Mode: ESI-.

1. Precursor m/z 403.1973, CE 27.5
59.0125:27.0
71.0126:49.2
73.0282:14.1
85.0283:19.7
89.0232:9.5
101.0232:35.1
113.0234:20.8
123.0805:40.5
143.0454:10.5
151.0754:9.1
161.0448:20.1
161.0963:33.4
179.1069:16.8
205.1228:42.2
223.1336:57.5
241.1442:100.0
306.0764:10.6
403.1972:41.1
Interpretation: Neutral losses: C6H10O5 to 241.1442, C6H12O6 to 223.1336. No formula scored well. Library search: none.

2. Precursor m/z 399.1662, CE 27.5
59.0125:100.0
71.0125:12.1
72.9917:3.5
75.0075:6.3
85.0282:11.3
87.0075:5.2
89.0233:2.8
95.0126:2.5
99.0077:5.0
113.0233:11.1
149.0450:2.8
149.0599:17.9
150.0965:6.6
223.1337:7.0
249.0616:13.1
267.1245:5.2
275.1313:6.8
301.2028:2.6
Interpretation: C19H27O9-; most likely C19H28O9 as [M-H]-. No structure assigned.

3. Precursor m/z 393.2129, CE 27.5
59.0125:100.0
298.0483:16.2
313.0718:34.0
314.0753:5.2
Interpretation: Best ion formula, uncertain: C18H33O9-.

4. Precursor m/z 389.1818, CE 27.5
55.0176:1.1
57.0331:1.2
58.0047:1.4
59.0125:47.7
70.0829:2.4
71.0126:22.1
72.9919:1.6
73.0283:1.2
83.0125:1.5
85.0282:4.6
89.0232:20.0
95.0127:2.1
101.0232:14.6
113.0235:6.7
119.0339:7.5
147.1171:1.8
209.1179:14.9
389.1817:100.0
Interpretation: Neutral losses: C6H12O6 to 209.1179. Candidate ion formulas, none certain: C19H25N4O5- (86% of fragment height). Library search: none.

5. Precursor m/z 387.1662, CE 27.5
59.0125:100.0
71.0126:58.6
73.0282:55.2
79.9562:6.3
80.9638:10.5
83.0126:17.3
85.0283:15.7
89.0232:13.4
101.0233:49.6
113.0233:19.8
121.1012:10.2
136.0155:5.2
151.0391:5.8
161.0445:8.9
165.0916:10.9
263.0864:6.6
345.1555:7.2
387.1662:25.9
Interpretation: Best ion formula, uncertain: C18H27O9-. The call may need more than this one scan.

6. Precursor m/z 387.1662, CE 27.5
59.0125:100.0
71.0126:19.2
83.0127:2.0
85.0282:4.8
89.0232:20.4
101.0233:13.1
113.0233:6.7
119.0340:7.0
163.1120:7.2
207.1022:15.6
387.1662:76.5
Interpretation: Best ion formula, uncertain: C18H27O9-. The call may need more than this one scan.

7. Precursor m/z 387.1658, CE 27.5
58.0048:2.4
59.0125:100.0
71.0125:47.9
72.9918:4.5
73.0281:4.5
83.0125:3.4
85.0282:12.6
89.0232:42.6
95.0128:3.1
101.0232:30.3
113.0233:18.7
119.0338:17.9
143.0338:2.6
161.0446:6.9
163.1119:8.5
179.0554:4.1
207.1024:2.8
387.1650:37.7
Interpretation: Best ion formula, uncertain: C18H27O9-. The call may need more than this one scan.

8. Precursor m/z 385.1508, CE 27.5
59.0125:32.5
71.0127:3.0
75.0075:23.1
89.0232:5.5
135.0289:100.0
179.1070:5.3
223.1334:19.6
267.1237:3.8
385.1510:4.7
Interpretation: Candidate ion formulas, none certain: C19H21N4O5- (91% of fragment height). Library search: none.

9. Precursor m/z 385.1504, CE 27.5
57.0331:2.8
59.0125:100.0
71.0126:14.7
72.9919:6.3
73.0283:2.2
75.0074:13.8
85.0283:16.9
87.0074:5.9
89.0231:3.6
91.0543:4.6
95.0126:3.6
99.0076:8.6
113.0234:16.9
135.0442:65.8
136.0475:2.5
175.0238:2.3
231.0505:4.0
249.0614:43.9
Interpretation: Ion formula C18H25O9-; adduct and structure open.

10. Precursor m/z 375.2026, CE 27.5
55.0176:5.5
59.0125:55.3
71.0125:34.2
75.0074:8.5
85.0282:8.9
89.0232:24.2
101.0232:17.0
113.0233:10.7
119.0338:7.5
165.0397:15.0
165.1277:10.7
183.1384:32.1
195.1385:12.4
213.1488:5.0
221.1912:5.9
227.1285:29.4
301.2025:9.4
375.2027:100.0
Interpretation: Neutral losses: C2H2O3 to 301.2025, C6H12O6 to 195.1385. Candidate ion formulas, none certain: C19H27N4O4- (92% of fragment height). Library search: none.

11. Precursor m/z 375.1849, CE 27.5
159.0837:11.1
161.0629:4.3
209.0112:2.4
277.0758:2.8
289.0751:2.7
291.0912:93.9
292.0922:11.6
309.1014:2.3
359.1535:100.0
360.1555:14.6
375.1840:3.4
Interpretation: Candidate ion formulas, none certain: C20H28N2O3P- (55% of fragment height). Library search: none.

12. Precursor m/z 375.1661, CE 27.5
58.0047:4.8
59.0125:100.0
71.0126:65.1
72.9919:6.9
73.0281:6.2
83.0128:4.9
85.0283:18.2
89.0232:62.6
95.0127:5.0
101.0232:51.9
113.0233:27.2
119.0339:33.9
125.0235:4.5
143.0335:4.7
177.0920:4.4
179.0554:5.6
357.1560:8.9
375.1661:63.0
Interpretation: Candidate ion formulas, none certain: C18H23N4O5- (97% of fragment height). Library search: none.

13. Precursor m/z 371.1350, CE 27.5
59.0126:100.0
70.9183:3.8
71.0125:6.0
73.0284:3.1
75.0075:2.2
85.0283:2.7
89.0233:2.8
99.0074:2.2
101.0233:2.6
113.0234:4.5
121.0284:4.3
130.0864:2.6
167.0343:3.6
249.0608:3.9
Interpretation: Ion formula C17H23O9-; adduct and structure open.

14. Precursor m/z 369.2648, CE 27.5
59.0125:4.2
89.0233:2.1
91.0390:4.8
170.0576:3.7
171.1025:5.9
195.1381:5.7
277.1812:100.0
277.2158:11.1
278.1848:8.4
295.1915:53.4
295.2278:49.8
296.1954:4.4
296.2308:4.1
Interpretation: Ion formula C21H37O5-; adduct and structure open.

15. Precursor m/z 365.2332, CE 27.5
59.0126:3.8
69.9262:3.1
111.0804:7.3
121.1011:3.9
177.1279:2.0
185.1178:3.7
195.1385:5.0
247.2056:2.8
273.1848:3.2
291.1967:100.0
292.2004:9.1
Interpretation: Candidate ion formulas, none certain: C21H33O5- (45% of fragment height). If right, neutral C21H34O5, [M-H]-. Under C21H33O5-: fragments: 291.1967 C18H27O3-, 195.1385 C12H19O2-. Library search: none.

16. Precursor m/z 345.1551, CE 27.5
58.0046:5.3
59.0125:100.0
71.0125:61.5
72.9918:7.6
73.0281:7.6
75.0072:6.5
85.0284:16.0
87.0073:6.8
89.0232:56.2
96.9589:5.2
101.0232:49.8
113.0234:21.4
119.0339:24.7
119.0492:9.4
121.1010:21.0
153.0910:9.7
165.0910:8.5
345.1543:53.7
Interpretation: Best ion formula, uncertain: C16H25O8-. The call may need more than this one scan.

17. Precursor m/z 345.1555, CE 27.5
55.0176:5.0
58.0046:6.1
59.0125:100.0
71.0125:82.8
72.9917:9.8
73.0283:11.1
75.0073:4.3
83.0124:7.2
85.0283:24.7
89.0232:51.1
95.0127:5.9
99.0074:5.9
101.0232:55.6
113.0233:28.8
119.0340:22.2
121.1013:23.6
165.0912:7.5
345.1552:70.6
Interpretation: Best ion formula, uncertain: C16H25O8-. The call may need more than this one scan.

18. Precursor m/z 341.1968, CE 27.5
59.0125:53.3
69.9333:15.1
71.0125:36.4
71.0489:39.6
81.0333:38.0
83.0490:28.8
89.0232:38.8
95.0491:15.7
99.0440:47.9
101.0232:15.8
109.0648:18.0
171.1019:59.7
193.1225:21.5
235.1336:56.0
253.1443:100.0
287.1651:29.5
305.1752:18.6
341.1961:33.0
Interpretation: Neutral losses: 2 H2O to 305.1752, 3 H2O to 287.1651. No formula scored well. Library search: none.

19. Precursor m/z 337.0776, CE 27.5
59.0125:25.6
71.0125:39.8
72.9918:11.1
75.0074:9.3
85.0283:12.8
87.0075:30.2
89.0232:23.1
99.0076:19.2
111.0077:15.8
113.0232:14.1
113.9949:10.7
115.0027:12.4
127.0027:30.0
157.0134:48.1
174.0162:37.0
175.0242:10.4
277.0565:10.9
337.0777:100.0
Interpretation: Neutral losses: C2H4O2 to 277.0565, C6H10O5 to 175.0242, C6H12O6 to 157.0134. No formula scored well. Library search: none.

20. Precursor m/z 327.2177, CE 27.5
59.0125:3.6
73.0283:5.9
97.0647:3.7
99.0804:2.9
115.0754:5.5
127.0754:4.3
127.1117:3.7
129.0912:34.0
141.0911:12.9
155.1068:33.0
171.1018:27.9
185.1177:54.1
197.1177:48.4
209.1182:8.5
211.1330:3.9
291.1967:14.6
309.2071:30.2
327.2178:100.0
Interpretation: Neutral losses: H2O to 309.2071, 2 H2O to 291.1967. No formula scored well. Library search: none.

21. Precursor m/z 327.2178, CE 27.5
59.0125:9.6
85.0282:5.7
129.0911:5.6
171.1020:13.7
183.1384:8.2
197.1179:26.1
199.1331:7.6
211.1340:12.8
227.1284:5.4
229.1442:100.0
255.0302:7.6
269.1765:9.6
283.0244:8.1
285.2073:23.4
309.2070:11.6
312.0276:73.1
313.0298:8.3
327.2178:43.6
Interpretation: Tentatively the lipid FA 18:2;O3 (C18H32O5, [M-H]-).
Assigned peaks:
- 171.1020: C9H15O3-
- 183.1384: C11H19O2-
- 197.1179: C11H17O3-
- 199.1331: C11H19O3-
- 211.1340: C12H19O3-
- 227.1284: C12H19O4-
- 229.1442: C12H21O4- (C6H10O lost)
- 269.1765: C15H25O4- (C3H6O lost)
- 285.2073: C16H29O4- (C2H2O lost)
- 309.2070: C18H29O4- (H2O lost)
- 327.2178: C18H31O5- (precursor)

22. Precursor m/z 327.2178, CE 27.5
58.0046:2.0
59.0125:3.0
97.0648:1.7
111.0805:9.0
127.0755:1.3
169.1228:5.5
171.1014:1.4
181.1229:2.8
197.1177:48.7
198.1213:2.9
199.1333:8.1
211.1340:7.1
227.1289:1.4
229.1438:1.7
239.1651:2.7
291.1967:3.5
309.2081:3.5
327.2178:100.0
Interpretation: C18H31O5-; most likely C18H32O5 as [M-H]-. No structure assigned. Likely class: Fatty Acyls.
Assigned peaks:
- 169.1228: C10H17O2-
- 181.1229: C11H17O2-
- 197.1177: C11H17O3-
- 199.1333: C11H19O3-
- 211.1340: C12H19O3-
- 239.1651: C14H23O3- (C4H8O2 lost)
- 291.1967: C18H27O3- (2 H2O lost)
- 309.2081: C18H29O4- (H2O lost)
- 327.2178: C18H31O5- (precursor)

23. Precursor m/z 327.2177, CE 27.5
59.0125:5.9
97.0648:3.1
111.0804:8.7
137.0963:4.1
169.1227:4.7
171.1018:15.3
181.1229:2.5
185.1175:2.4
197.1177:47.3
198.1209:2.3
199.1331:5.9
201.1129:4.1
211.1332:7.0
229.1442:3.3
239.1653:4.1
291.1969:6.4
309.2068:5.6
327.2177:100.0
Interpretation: C18H31O5-; most likely C18H32O5 as [M-H]-. No structure assigned.
Assigned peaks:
- 169.1227: C10H17O2-
- 171.1018: C9H15O3-
- 181.1229: C11H17O2-
- 185.1175: C10H17O3-
- 197.1177: C11H17O3-
- 199.1331: C11H19O3-
- 201.1129: C10H17O4-
- 211.1332: C12H19O3-
- 229.1442: C12H21O4- (C6H10O lost)
- 239.1653: C14H23O3- (C4H8O2 lost)
- 291.1969: C18H27O3- (2 H2O lost)
- 309.2068: C18H29O4- (H2O lost)
- 327.2177: C18H31O5- (precursor)

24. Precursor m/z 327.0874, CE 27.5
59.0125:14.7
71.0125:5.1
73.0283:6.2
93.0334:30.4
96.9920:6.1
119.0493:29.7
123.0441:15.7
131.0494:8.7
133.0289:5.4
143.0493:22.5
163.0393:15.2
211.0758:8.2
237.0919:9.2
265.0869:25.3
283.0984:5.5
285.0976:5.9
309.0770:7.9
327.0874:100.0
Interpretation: Possibly a dimer of the ion at 163.0393. Neutral losses: H2O to 309.0770, CO2 to 283.0984. No formula scored well. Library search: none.

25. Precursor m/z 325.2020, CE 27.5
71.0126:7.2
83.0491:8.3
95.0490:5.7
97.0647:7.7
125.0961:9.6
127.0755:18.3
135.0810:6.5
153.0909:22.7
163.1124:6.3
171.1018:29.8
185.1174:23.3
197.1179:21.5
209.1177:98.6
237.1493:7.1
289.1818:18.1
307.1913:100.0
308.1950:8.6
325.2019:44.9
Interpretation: Neutral losses: H2O to 307.1913, 2 H2O to 289.1818. Candidate ion formulas, none certain: C18H29O5- (46% of fragment height). If right, neutral C18H30O5, [M-H]-. Under C18H29O5-: main product ions: 307.1913 C18H27O4-, 289.1818 C18H25O3-, 237.1493 C14H21O3-, 209.1177 C12H17O3-, 197.1179 C11H17O3-, 185.1174 C10H17O3-, 171.1018 C9H15O3-, 163.1124 C11H15O-, 135.0810 C9H11O-. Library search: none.

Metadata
Species named by the depositors: Sesbania cannabina
Mass spectrometer: Q Exactive
Project: Reference metabolome of Sesbania cannabina, several tissues, redundant spectra removed
